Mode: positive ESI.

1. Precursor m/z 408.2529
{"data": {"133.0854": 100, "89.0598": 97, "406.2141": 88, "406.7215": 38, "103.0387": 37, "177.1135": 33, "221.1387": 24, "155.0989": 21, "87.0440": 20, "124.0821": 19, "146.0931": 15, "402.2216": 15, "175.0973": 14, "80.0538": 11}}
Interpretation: Fragments with one fitting formula: 103.0387 C4H7O3+, 89.0598 C4H9O2+, 87.0440 C4H7O2+. Commonly read as 89.0598 (polyethylene glycol unit), though other structures fit. Eluted at 152 s.

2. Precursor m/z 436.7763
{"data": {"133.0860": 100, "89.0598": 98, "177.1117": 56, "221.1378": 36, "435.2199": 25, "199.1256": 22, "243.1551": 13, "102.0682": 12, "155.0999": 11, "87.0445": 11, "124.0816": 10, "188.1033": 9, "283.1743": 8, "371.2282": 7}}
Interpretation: Fragments with one fitting formula: 89.0598 C4H9O2+, 87.0445 C4H7O2+. Commonly read as 89.0598 (polyethylene glycol unit), though other structures fit. Eluted at 155 s.

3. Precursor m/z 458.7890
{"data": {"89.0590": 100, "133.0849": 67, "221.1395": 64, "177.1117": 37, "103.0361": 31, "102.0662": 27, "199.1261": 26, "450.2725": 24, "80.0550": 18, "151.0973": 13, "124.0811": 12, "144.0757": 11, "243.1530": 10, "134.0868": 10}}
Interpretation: Fragments with one fitting formula: 144.0757 C5H10N3O2+, 89.0590 C4H9O2+. Commonly read as 89.0590 (polyethylene glycol unit), though other structures fit. Eluted at 161 s.

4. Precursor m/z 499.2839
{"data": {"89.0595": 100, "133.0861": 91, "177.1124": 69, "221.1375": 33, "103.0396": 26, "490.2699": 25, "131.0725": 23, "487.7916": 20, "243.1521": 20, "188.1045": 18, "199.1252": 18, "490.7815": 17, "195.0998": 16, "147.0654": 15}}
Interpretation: Fragments with one fitting formula: 103.0396 C4H7O3+, 89.0595 C4H9O2+. Commonly read as 89.0595 (polyethylene glycol unit), though other structures fit. Eluted at 162 s.

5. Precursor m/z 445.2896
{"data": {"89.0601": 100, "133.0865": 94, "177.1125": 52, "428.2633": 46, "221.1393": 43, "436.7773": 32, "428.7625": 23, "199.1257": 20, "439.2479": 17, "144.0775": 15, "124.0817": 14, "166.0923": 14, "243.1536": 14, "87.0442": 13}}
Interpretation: Mass differences fit NH3 to 428.2633. Fragments with one fitting formula: 89.0601 C4H9O2+, 87.0442 C4H7O2+. Commonly read as 89.0601 (polyethylene glycol unit), though other structures fit. Eluted at 157 s.

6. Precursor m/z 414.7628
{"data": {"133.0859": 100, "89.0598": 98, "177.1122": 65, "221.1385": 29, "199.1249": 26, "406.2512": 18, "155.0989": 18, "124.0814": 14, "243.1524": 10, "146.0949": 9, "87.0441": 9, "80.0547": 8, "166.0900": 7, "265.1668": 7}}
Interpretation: Fragments with one fitting formula: 89.0598 C4H9O2+, 87.0441 C4H7O2+. Commonly read as 89.0598 (polyethylene glycol unit), though other structures fit. Eluted at 153 s.

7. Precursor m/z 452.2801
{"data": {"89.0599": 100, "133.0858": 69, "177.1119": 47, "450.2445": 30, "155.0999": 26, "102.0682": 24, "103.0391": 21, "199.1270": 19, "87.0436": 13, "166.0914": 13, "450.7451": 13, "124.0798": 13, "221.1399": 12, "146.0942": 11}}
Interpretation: Ranked ion formulas (unconfirmed): C20H42N3O6S+ 0.09. Fragments with one fitting formula: 103.0391 C4H7O3+, 89.0599 C4H9O2+, 87.0436 C4H7O2+. Commonly read as 89.0599 (polyethylene glycol unit), though other structures fit. Eluted at 158 s.

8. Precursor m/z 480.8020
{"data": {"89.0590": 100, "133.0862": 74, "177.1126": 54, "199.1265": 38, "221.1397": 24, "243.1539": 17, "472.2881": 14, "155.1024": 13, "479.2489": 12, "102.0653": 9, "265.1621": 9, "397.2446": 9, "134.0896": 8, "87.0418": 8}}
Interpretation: Fragments with one fitting formula: 102.0653 C3H8N3O+, 89.0590 C4H9O2+. Commonly read as 89.0590 (polyethylene glycol unit), though other structures fit. Eluted at 161 s.

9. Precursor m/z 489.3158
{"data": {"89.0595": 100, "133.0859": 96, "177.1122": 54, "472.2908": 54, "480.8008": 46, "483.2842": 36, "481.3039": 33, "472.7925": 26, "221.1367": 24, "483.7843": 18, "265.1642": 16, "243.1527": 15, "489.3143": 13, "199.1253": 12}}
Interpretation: Fragments with one fitting formula: 89.0595 C4H9O2+. Commonly read as 89.0595 (polyethylene glycol unit), though other structures fit. Eluted at 160 s.

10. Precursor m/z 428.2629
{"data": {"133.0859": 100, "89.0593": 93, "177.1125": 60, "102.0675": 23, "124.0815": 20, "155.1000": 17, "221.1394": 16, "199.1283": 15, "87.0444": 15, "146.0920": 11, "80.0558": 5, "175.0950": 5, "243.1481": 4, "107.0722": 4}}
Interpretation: Tentative composition C22H38NO7+. This spectrum alone may not be enough to confirm it. Eluted at 156 s.
Fragment ions: 87.0444 = C4H7O2+; 89.0593 = C4H9O2+; 175.0950 = C8H15O4+; 221.1394 = C13H19NO2+•

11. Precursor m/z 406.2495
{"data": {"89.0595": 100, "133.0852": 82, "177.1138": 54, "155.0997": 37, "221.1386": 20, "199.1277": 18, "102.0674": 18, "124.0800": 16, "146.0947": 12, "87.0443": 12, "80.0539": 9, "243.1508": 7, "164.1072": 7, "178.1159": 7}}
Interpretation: Fragments with one fitting formula: 164.1072 C10H14NO+, 89.0595 C4H9O2+, 87.0443 C4H7O2+. Commonly read as 89.0595 (polyethylene glycol unit), though other structures fit. Eluted at 152 s.

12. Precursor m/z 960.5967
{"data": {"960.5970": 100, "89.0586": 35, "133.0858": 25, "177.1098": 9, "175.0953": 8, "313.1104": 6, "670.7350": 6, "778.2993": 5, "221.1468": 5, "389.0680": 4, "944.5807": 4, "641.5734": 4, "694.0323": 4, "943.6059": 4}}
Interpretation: [M+NH4]+ of C42H86O22, probably OCCOCCOCCOCCOCCOCCOCCOCCOCCOCCOCCOCCOCCOCCOCCOCCOCCOCCOCCOCCOCCO. Eluted at 161 s.
Chance of each structure for C42H86O22 [M+NH4]+: 0.72 OCCOCCOCCOCCOCCOCCOCCOCCOCCOCCOCCOCCOCCOCCOCCOCCOCCOCCOCCOCCOCCO; 0.28 other
Fragment ions: 89.0586 = C4H9O2+ from *CCOCCO; 175.0953 = C8H15O4+; 313.1104 = C11H21O10+; 641.5734 = C39H77O6+; 960.5970 = C42H90NO22+ (precursor)

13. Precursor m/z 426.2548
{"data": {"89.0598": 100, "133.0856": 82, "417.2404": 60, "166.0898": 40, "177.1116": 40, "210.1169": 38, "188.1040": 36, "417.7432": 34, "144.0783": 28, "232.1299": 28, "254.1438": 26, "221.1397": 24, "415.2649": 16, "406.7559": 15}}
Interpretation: Fragments with one fitting formula: 89.0598 C4H9O2+. Commonly read as 89.0598 (polyethylene glycol unit), though other structures fit. Eluted at 153 s.

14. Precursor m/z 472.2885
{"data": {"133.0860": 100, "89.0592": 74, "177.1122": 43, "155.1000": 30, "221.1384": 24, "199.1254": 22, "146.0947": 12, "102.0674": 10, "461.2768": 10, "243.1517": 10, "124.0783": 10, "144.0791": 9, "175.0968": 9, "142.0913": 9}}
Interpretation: Fragments with one fitting formula: 89.0592 C4H9O2+. Commonly read as 89.0592 (polyethylene glycol unit), though other structures fit. Eluted at 160 s.

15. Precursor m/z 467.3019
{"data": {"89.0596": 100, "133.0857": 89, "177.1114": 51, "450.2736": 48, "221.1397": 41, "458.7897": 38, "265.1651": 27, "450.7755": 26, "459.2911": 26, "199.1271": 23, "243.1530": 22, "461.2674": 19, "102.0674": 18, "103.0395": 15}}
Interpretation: Mass differences fit NH3 to 450.2736. Fragments with one fitting formula: 103.0395 C4H7O3+, 89.0596 C4H9O2+. Commonly read as 89.0596 (polyethylene glycol unit), though other structures fit. Eluted at 159 s.

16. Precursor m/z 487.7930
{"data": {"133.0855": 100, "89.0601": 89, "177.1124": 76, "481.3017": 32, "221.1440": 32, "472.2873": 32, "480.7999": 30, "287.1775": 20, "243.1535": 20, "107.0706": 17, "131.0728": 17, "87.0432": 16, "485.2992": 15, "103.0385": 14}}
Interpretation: Fragments with one fitting formula: 107.0706 C4H11O3+, 103.0385 C4H7O3+, 89.0601 C4H9O2+, 87.0432 C4H7O2+. Commonly read as 89.0601 (polyethylene glycol unit), though other structures fit. Eluted at 162 s.

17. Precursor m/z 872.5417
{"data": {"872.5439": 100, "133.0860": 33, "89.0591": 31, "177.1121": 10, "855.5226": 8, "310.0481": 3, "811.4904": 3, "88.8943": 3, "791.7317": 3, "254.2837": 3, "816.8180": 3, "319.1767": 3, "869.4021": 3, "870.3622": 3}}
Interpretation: [M+NH4]+ of C38H78O20, probably OCCOCCOCCOCCOCCOCCOCCOCCOCCOCCOCCOCCOCCOCCOCCOCCOCCOCCOCCO. Likely class: Organooxygen compounds. Eluted at 157 s.
Chance of each structure for C38H78O20 [M+NH4]+: 0.72 OCCOCCOCCOCCOCCOCCOCCOCCOCCOCCOCCOCCOCCOCCOCCOCCOCCOCCOCCO; 0.28 other
Fragment ions: 89.0591 = C4H9O2+ from *CCOCCO; 254.2837 = C17H36N+; 811.4904 = C36H75O19+ (C2H7NO lost); 872.5439 = C38H82NO20+ (precursor)

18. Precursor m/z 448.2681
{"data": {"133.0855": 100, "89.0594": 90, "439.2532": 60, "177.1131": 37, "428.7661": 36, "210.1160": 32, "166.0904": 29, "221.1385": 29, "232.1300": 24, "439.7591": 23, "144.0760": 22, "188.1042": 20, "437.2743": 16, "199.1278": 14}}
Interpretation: Fragments with one fitting formula: 144.0760 C5H10N3O2+, 89.0594 C4H9O2+. Commonly read as 89.0594 (polyethylene glycol unit), though other structures fit. Eluted at 156 s.

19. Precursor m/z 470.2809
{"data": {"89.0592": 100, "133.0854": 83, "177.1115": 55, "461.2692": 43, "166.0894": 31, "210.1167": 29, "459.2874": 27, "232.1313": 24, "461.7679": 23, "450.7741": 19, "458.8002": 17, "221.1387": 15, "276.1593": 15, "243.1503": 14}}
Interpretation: Fragments with one fitting formula: 89.0592 C4H9O2+. Commonly read as 89.0592 (polyethylene glycol unit), though other structures fit. Eluted at 160 s.

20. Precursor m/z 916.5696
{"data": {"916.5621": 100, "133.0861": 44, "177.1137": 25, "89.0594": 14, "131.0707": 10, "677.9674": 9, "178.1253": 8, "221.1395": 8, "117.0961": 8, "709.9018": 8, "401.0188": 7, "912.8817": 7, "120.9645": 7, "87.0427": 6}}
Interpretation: Tentative composition C40H86NO21+. Eluted at 160 s.
Fragment ions: 89.0594 = C4H9O2+; 131.0707 = C6H11O3+; 221.1395 = C13H19NO2+•; 401.0188 = C11H13O16+; 916.5621 = C40H86NO21+ (precursor)

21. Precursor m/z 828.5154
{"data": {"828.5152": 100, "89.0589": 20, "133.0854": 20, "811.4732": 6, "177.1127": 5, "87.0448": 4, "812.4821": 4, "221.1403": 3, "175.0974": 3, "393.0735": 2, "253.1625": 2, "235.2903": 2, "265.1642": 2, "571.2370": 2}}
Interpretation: [M+NH4]+ of C36H74O19, probably OCCOCCOCCOCCOCCOCCOCCOCCOCCOCCOCCOCCOCCOCCOCCOCCOCCOCCO. Eluted at 154 s.
Chance of each structure for C36H74O19 [M+NH4]+: 0.71 OCCOCCOCCOCCOCCOCCOCCOCCOCCOCCOCCOCCOCCOCCOCCOCCOCCOCCO; 0.29 other
Fragment ions: 87.0448 = C4H7O2+; 89.0589 = C4H9O2+ from *CCOCCO; 221.1403 = C13H19NO2+•; 253.1625 = C11H25O6+ from *COCCOCCOCCOCCOCCO; 265.1642 = C12H25O6+ from *CCOCCOCCOCCOCCOCCO; 812.4821 = C35H74NO19+ (CH4 lost); 828.5152 = C36H78NO19+ (precursor)

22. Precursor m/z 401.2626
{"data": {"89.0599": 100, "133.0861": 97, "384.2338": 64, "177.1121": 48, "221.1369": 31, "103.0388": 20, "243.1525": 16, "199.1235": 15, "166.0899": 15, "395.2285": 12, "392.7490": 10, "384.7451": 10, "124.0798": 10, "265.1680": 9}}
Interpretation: Ranked ion formulas (unconfirmed): C18H38N2NaO6+ 0.20. Mass differences fit NH3 to 384.2338. Fragments with one fitting formula: 103.0388 C4H7O3+, 89.0599 C4H9O2+. Commonly read as 89.0599 (polyethylene glycol unit), though other structures fit. Eluted at 151 s.

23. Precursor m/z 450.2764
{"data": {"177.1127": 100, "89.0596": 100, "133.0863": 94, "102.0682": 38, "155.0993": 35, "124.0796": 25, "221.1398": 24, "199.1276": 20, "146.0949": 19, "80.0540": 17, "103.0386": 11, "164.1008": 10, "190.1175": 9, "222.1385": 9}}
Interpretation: Fragments with one fitting formula: 103.0386 C4H7O3+, 89.0596 C4H9O2+. Commonly read as 89.0596 (polyethylene glycol unit), though other structures fit. Eluted at 158 s.

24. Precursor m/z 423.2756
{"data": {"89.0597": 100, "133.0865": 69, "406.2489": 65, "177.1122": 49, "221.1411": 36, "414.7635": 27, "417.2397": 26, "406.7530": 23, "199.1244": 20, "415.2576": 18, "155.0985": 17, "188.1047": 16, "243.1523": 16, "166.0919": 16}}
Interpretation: Mass differences fit NH3 to 406.2489. Fragments with one fitting formula: 89.0597 C4H9O2+. Commonly read as 89.0597 (polyethylene glycol unit), though other structures fit. Eluted at 154 s.

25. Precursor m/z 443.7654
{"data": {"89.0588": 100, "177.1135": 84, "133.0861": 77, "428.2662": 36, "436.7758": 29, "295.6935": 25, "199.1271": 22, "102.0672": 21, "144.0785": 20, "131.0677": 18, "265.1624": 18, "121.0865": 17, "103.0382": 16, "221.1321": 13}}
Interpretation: Fragments with one fitting formula: 121.0865 C5H13O3+, 103.0382 C4H7O3+, 89.0588 C4H9O2+. Commonly read as 89.0588 (polyethylene glycol unit), though other structures fit. Eluted at 158 s.

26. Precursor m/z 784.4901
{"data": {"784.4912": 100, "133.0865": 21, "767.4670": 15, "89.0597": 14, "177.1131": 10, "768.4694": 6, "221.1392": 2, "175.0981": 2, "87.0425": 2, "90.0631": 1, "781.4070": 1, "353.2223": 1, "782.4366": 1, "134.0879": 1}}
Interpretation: Fragments with one fitting formula: 89.0597 C4H9O2+. Commonly read as 89.0597 (polyethylene glycol unit), though other structures fit. Eluted at 151 s.

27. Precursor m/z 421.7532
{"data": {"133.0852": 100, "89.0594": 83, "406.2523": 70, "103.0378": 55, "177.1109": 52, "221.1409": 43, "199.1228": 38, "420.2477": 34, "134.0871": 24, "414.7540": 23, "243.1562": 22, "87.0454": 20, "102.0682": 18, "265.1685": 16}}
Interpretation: Fragments with one fitting formula: 103.0378 C4H7O3+, 89.0594 C4H9O2+. Commonly read as 89.0594 (polyethylene glycol unit), though other structures fit. Eluted at 155 s.

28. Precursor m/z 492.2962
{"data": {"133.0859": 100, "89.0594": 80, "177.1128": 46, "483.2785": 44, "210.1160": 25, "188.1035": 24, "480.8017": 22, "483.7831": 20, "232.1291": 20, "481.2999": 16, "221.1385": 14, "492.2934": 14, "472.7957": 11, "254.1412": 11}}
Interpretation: Fragments with one fitting formula: 89.0594 C4H9O2+. Commonly read as 89.0594 (polyethylene glycol unit), though other structures fit. Eluted at 161 s.

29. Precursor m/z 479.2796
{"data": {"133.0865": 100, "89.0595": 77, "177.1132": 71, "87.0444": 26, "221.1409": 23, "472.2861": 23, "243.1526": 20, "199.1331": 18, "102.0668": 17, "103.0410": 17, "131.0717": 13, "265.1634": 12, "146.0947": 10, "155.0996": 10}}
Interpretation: Fragments with one fitting formula: 89.0595 C4H9O2+, 87.0444 C4H7O2+. Commonly read as 89.0595 (polyethylene glycol unit), though other structures fit. Eluted at 162 s.

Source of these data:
Organism or sample type: Homo sapiens
Instrument: maXis
Study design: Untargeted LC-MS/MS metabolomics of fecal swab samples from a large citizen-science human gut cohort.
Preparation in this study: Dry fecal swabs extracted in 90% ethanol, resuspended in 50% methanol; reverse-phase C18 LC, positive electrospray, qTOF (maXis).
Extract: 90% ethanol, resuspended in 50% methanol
Clinical group: unhealthy (not otherwise specified)
Material: feces
Data set: AmericanGut3K dataset
Keywords: Fecal
